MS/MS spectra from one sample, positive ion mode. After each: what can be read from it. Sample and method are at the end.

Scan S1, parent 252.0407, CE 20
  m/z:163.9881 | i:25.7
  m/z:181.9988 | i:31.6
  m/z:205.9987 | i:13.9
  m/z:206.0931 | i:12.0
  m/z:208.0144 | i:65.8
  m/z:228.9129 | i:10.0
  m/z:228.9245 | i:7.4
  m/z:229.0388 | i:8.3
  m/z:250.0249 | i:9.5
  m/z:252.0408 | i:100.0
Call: Neutral losses: C2H6O to 205.9987. No confident formula. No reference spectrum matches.

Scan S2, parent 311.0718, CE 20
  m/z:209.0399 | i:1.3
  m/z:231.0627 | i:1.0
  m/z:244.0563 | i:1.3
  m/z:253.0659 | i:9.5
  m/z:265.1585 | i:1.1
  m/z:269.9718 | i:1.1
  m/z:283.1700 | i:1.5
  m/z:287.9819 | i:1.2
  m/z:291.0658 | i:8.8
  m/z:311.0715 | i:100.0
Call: Neutral losses: HF to 291.0658. Ranked ion formulas (unconfirmed): C18H12FO4+ (score 0.38, explains 45%). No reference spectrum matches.

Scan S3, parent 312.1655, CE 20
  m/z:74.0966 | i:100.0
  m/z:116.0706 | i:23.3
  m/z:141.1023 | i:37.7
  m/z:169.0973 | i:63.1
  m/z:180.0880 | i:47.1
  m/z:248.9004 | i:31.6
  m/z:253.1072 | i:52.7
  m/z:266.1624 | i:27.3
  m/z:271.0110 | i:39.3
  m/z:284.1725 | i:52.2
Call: Fragments with one fitting formula: 169.0973 C8H13N2O2+, 141.1023 C7H13N2O+, 116.0706 C5H10NO2+, 74.0966 C4H12N+. No confident formula. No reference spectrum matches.

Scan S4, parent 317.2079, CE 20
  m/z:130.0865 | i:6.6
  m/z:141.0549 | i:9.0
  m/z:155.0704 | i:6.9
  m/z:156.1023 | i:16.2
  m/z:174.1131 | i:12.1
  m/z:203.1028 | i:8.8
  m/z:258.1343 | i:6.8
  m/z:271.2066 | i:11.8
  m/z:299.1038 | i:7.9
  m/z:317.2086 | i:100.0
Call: Best ion formula, uncertain: C15H29N2O5+. The call may need more than this one scan.
Fragment ions: 317.2086 = C15H29N2O5+ (precursor); 258.1343 = C12H20NO5+ (C3H9N lost); 203.1028 = C8H15N2O4+; 174.1131 = C8H16NO3+; 156.1023 = C8H14NO2+; 155.0704 = C8H11O3+; 141.0549 = C7H9O3+; 130.0865 = C6H12NO2+

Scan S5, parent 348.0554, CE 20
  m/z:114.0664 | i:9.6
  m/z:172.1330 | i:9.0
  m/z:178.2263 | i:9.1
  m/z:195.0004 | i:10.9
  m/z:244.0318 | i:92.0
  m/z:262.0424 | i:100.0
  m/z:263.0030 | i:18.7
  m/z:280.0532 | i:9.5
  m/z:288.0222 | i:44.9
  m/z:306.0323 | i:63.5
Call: Fragments with one fitting formula: 114.0664 C4H8N3O+. No confident formula. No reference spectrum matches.

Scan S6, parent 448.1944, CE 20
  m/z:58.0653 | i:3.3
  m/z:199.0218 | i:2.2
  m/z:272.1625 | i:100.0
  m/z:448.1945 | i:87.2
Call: Ion C21H31NNaO8+, likely [M+Na]+ of C21H31NO8; structure open.
Ranked candidates for C21H31NO8 [M+Na]+: O-Desmethyltramadol glucuronide, CN(C)CC1CCCCC1(O)c1cccc(OC2OC(C(=O)O)C(O)C(O)C2O)c1 (34%); something else (66%)
Fragment ions: 448.1945 = C21H31NNaO8+ (precursor); 272.1625 = C15H23NNaO2+

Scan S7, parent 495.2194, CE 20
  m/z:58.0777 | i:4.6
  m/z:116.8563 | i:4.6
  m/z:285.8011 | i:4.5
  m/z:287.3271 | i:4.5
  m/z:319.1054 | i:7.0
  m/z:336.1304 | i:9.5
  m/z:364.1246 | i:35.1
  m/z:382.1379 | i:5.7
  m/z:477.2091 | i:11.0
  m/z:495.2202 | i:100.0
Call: Neutral losses: H2O to 477.2091. Ranked ion formulas (unconfirmed): C27H29F2N4O3+ (score 0.10, explains 65%). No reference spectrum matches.

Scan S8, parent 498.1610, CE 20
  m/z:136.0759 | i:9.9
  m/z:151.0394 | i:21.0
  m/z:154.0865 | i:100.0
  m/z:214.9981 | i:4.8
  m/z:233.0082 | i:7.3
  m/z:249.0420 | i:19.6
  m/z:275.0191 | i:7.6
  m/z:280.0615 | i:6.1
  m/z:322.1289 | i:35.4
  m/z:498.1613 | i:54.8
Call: Reads as metal adduct ion.

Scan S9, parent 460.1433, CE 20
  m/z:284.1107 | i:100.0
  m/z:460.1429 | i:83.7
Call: Best ion formula, uncertain: C17H27NNaO12+.
Fragment ions: 460.1429 = C17H27NNaO12+ (precursor); 284.1107 = C11H19NNaO6+

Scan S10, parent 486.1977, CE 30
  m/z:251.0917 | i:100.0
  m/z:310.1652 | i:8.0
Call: Best ion formula, uncertain: C22H32NO11+.
Fragment ions: 310.1652 = C16H24NO5+; 251.0917 = C13H15O5+

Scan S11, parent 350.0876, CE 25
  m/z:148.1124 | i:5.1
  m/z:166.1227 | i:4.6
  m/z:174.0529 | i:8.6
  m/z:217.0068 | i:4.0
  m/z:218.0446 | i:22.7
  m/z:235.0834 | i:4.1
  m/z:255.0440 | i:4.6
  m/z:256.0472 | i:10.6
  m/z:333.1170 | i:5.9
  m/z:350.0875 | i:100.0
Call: Neutral losses: C5H8O4 to 218.0446. Fragments with one fitting formula: 148.1124 C10H14N+. No confident formula. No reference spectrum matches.

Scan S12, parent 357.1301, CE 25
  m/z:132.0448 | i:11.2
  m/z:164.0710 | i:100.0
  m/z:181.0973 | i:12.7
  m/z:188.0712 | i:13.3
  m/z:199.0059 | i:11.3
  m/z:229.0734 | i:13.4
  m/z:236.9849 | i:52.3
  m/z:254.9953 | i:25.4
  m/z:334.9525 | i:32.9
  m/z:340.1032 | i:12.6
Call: Best ion formula, uncertain: C15H21N2O8+. This ion alone may not settle the call.
Fragment ions: 340.1032 = C15H18NO8+ (NH3 lost); 229.0734 = C13H11NO3+•; 188.0712 = C11H10NO2+; 181.0973 = C9H13N2O2+; 164.0710 = C9H10NO2+; 132.0448 = C8H6NO+

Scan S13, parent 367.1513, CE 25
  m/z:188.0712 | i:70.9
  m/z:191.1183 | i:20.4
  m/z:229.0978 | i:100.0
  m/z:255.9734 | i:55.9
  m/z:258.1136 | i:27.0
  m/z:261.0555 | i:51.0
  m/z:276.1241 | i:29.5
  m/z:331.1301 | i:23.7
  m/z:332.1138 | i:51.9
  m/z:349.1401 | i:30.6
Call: Neutral losses: H2O to 349.1401, H2O + NH3 to 332.1138, 2 H2O to 331.1301, C6H8O6 to 191.1183. No confident formula. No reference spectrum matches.

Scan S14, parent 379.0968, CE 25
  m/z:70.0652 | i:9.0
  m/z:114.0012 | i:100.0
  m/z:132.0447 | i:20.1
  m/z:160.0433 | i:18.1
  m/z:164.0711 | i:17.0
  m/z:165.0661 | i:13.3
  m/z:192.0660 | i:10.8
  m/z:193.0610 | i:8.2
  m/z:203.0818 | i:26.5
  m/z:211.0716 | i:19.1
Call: Ion C17H19N2O6S+, likely [M+H]+ of C17H18N2O6S; structure open.
Ranked candidates for C17H18N2O6S [M+H]+: Carbenicillin, CC1(C)SC2C(N=C(O)C(C(=O)O)c3ccccc3)C(=O)N2C1C(=O)O (50%); something else (50%)
Fragment ions: 211.0716 = C9H11N2O4+; 203.0818 = C11H11N2O2+; 193.0610 = C9H9N2O3+; 192.0660 = C10H10NO3+; 165.0661 = C8H9N2O2+; 164.0711 = C9H10NO2+; 160.0433 = C6H10NO2S+; 132.0447 = C8H6NO+; 114.0012 = C4H4NOS+; 70.0652 = C4H8N+

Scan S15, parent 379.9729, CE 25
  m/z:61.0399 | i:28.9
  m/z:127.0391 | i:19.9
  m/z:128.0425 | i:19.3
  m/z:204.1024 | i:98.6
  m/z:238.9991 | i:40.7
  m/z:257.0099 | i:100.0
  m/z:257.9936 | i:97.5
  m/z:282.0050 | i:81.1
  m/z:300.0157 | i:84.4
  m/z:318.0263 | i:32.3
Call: Neutral losses: SO3 to 300.0157. Fragments with one fitting formula: 127.0391 C6H7O3+. No confident formula. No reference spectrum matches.

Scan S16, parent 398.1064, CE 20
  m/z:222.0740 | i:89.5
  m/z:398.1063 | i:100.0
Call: Ion C15H19F3NO8+, likely [M+H]+ of C15H18F3NO8; structure open. A better scan would help confirm this.
Ranked candidates for C15H18F3NO8 [M+H]+: Cc1c(OCC(F)(F)F)ccnc1COC1OC(C(=O)O)C(O)C(O)C1O (in silico) (18%); something else (82%)
Fragment ions: 398.1063 = C15H19F3NO8+ (precursor); 222.0740 = C9H11F3NO2+

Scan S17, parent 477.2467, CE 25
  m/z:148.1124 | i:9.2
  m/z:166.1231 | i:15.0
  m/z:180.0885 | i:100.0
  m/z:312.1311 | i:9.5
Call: Fragments with one fitting formula: 166.1231 C10H16NO+, 148.1124 C10H14N+. No confident formula. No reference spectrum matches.

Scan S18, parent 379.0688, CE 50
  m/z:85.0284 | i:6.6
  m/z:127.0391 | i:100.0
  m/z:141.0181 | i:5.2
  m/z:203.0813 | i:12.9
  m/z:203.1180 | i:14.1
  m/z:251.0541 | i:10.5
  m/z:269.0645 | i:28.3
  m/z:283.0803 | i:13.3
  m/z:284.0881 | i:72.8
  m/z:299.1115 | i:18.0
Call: Neutral losses: SO3 to 299.1115. Fragments with one fitting formula: 127.0391 C6H7O3+, 85.0284 C4H5O2+. Ranked ion formulas (unconfirmed): C13H16N4NaO6S+ (score 0.13, explains 98%). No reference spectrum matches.

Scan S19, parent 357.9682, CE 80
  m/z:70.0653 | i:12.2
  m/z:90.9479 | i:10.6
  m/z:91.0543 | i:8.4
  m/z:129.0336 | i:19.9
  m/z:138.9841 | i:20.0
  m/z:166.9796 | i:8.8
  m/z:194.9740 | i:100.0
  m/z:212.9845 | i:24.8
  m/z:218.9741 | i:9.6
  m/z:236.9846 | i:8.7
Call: Fragments with one fitting formula: 91.0543 C7H7+, 70.0653 C4H8N+. No confident formula. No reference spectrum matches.

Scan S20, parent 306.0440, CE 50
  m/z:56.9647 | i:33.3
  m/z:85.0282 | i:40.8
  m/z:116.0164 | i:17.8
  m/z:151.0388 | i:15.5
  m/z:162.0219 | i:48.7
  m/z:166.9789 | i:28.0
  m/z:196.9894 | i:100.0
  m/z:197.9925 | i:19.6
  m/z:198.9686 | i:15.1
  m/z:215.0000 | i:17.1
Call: Fragments with one fitting formula: 151.0388 C8H7O3+, 85.0282 C4H5O2+. No confident formula. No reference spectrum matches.

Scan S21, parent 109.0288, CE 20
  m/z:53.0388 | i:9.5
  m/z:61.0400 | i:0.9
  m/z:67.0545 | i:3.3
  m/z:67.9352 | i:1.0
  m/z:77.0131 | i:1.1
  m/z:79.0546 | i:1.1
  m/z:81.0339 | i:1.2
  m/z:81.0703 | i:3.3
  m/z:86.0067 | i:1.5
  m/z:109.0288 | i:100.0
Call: Ion formula C6H5O2+; adduct and structure open. A better scan would help confirm this.

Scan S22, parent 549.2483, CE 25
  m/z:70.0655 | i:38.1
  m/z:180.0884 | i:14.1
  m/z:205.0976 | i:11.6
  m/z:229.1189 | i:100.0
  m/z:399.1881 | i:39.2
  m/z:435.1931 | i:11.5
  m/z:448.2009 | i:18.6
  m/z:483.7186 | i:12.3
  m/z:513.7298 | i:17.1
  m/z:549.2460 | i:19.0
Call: Fragments with one fitting formula: 70.0655 C4H8N+. No confident formula. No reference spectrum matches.

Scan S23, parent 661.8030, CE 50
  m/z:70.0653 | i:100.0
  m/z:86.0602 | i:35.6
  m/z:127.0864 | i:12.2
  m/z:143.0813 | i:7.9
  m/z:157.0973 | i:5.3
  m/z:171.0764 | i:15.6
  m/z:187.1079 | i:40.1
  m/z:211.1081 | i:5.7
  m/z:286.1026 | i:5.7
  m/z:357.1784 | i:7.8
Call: Fragments with one fitting formula: 171.0764 C7H11N2O3+, 157.0973 C7H13N2O2+, 143.0813 C6H11N2O2+, 127.0864 C6H11N2O+, 86.0602 C4H8NO+, 70.0653 C4H8N+. No confident formula. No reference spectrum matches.

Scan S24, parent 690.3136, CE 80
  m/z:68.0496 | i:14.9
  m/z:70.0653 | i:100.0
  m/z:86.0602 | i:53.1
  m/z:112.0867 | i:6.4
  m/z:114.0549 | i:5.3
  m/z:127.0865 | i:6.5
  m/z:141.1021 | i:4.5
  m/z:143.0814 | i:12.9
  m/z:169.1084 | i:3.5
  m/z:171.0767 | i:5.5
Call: Fragments with one fitting formula: 171.0767 C7H11N2O3+, 143.0814 C6H11N2O2+, 127.0865 C6H11N2O+, 114.0549 C5H8NO2+, 112.0867 C5H10N3+, 86.0602 C4H8NO+, 70.0653 C4H8N+, 68.0496 C4H6N+. No confident formula. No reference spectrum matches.

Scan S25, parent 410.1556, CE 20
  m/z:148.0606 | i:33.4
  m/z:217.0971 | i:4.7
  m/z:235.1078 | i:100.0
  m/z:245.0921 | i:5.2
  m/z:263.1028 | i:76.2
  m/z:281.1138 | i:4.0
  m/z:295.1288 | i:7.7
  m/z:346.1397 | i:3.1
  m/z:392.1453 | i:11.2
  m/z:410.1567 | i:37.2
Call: [M+H]+ of C18H23N3O8; a weak lead is Asp-Phe-Glu, NC(CC(=O)O)C(=O)NC(Cc1ccccc1)C(=O)NC(CCC(=O)O)C(=O)O or something close to it. Likely class: Polypeptides.
Ranked candidates for C18H23N3O8 [M+H]+: Asp-Phe-Glu, NC(CC(=O)O)C(=O)NC(Cc1ccccc1)C(=O)NC(CCC(=O)O)C(=O)O (55%); something else (45%)
Fragment ions: 410.1567 = C18H24N3O8+ (precursor); 392.1453 = C18H22N3O7+ (H2O lost); 295.1288 = C14H19N2O5+; 263.1028 = C13H15N2O4+; 245.0921 = C13H13N2O3+; 235.1078 = C12H15N2O3+; 217.0971 = C12H13N2O2+; 148.0606 = C5H10NO4+

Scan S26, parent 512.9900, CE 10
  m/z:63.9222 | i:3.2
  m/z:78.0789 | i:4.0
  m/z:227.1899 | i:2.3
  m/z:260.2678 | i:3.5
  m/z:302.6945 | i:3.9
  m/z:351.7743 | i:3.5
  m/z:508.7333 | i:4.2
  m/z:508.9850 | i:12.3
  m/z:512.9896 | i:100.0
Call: Reads as inorganic or metal-containing ion.

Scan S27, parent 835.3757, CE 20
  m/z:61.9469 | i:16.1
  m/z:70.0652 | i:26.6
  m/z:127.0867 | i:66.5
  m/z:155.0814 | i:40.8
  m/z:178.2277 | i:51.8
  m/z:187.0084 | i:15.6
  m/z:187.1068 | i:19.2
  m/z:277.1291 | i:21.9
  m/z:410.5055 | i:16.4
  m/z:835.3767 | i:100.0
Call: Fragments with one fitting formula: 155.0814 C7H11N2O2+, 127.0867 C6H11N2O+, 70.0652 C4H8N+. No confident formula. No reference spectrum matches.

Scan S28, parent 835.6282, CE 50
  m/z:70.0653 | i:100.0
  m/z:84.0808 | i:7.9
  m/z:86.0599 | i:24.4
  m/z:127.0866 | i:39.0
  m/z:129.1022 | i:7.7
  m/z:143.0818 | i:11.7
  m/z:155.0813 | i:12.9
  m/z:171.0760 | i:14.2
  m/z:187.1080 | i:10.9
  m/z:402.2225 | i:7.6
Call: Fragments with one fitting formula: 155.0813 C7H11N2O2+, 143.0818 C6H11N2O2+, 129.1022 C6H13N2O+, 127.0866 C6H11N2O+, 86.0599 C4H8NO+, 84.0808 C5H10N+, 70.0653 C4H8N+. No confident formula. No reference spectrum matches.

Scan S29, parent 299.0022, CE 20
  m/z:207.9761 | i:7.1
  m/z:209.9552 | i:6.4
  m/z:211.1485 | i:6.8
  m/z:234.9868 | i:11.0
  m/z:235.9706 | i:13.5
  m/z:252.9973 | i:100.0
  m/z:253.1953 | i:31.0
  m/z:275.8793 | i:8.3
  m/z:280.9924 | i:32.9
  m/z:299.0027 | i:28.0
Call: Neutral losses: H2O to 280.9924, CH2O2 to 252.9973, CH2O2 + H2O to 234.9868. No confident formula. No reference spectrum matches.

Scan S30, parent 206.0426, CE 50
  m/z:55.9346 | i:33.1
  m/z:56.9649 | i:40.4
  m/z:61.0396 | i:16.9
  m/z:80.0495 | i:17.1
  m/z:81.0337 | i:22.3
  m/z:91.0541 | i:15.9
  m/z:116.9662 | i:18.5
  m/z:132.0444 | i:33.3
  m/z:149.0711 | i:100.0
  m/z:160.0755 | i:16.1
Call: Fragments with one fitting formula: 81.0337 C5H5O+, 80.0495 C5H6N+. No confident formula. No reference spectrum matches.

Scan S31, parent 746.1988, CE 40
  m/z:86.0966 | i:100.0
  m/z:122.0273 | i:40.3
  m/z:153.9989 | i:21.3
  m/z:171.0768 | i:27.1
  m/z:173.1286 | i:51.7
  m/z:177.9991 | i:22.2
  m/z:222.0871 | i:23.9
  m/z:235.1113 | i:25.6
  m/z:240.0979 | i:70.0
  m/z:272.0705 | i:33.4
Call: Fragments with one fitting formula: 173.1286 C8H17N2O2+, 171.0768 C7H11N2O3+, 86.0966 C5H12N+. No confident formula. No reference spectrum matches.

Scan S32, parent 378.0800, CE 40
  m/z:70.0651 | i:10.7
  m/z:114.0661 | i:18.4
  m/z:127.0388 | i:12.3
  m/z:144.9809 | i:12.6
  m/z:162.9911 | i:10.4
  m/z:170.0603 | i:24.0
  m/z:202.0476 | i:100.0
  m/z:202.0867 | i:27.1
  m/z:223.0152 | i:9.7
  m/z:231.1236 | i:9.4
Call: Ion C15H17NNaO9+, likely [M+Na]+ of C15H17NO9; structure open. A better scan would help confirm this.
Fragment ions: 202.0867 = C12H12NO2+; 202.0476 = C9H9NNaO3+; 170.0603 = C11H8NO+; 127.0388 = C6H7O3+; 70.0651 = C4H8N+

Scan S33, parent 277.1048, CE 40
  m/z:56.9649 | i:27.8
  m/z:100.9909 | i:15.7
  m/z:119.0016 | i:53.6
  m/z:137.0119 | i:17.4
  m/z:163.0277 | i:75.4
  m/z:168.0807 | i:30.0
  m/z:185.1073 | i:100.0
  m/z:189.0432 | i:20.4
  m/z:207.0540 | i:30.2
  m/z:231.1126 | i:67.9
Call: No confident formula. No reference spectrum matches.

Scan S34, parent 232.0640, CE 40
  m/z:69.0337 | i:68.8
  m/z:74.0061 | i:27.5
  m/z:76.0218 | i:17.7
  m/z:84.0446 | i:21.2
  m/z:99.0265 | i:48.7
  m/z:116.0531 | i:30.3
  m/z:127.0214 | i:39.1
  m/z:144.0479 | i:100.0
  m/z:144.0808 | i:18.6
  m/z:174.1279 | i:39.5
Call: Ion C9H14NO4S+, likely [M+H]+ of C9H13NO4S; structure open. Likely class: Carboxylic acids and derivatives.
Fragment ions: 144.0479 = C6H10NOS+ (C3H4O3 lost); 127.0214 = C6H7OS+; 116.0531 = C5H10NS+; 99.0265 = C5H7S+; 84.0446 = C4H6NO+; 76.0218 = C2H6NS+; 74.0061 = C2H4NS+; 69.0337 = C4H5O+

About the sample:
Species named by the depositors: Homo sapiens
Dataset: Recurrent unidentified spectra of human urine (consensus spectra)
